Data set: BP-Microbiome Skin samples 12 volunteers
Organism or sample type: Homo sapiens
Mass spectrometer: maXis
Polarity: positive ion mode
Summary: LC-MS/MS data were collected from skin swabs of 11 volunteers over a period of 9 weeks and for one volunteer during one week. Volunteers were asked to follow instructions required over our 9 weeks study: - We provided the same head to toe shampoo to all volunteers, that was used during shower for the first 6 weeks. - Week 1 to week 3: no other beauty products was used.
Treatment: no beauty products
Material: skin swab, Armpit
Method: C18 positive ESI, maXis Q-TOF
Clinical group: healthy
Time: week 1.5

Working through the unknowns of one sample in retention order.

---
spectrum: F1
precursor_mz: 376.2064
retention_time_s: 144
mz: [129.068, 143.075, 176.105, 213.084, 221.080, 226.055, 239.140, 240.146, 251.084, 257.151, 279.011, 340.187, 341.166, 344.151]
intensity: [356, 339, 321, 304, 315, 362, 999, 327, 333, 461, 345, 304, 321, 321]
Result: Precursor loses 2 H2O to 340.187.

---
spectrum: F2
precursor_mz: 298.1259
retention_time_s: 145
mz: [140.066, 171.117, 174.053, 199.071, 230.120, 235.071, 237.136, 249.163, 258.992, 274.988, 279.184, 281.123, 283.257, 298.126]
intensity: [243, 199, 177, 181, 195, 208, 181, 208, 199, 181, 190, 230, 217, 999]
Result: Composition C12H21NNaO6+; not identified further. Another ion of the same compound would help confirm this.

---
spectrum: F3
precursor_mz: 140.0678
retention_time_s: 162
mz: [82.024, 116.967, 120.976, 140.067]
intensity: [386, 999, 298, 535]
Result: Ion formula probably C5H11NNaO2+. Another ion of the same compound would help confirm this.

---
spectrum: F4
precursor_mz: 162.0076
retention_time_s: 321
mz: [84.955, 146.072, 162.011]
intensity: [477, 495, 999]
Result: Reads as inorganic or metal-containing ion. A better scan would help confirm this. Confidence 0.74.

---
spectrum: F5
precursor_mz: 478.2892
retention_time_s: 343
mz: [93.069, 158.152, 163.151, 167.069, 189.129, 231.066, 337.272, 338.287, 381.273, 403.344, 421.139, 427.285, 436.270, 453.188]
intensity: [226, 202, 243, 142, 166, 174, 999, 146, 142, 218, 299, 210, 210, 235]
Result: Ion formula probably C23H45NO7P+. A better scan would help confirm this.

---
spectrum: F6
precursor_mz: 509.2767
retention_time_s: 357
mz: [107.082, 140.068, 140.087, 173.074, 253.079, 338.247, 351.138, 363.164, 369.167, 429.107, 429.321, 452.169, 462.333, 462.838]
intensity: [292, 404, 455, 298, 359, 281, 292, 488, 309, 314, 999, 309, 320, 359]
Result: Ion formula probably C22H46NaO9S+. Another ion of the same compound would help confirm this. Some main peaks are unassigned, so the spectrum may be mixed.

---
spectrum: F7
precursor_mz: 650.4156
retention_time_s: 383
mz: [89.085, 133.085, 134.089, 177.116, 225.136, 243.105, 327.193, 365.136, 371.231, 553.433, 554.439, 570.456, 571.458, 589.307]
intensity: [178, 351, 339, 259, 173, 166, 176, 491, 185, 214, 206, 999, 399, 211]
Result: Tentative formulas, best first: C36H61NO7P+, score 0.34.

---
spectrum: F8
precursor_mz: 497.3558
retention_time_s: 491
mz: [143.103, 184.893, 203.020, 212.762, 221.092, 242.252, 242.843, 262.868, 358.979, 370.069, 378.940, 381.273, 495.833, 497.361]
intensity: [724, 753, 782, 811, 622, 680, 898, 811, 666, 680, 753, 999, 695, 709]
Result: Ion formula probably C30H50NaO4+. Another ion of the same compound would help confirm this. Some main peaks are unassigned, so the spectrum may be mixed.
